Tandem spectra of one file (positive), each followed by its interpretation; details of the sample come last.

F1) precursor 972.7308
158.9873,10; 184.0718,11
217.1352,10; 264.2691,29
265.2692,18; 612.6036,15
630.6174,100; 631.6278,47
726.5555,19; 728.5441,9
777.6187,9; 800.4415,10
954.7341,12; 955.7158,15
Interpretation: Composition C54H102NO13+; not identified further. Retention time: 9.3 min.

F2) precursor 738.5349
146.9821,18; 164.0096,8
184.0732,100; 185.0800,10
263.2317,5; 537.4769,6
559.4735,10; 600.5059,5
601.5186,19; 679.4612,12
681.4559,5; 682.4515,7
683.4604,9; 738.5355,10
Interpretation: Ion formula probably C40H78NNaO7P+. This ion alone may not settle the call. Retention time: 9.6 min.
Peak formulas, by exact mass: 146.9821 = C2H5NaO4P+; 164.0096 = C2H8NNaO4P+; 185.0800 = C7H14NaO4+

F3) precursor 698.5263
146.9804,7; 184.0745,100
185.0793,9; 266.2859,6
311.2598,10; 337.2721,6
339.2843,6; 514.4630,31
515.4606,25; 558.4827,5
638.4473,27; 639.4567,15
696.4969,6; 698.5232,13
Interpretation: Ion formula probably C37H75N2NaO6P+. What was isolated is the M+1 isotope of that ion. Retention time: 10.1 min.

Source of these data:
Species: Homo sapiens
Mass spectrometer: maXis
Material: sputum
Clinical group: cystic fibrosis
Extract: ethyl acetate and methanol
Method: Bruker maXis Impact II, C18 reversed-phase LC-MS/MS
Dataset: Longitudinal CF Sputum Samples
Accession: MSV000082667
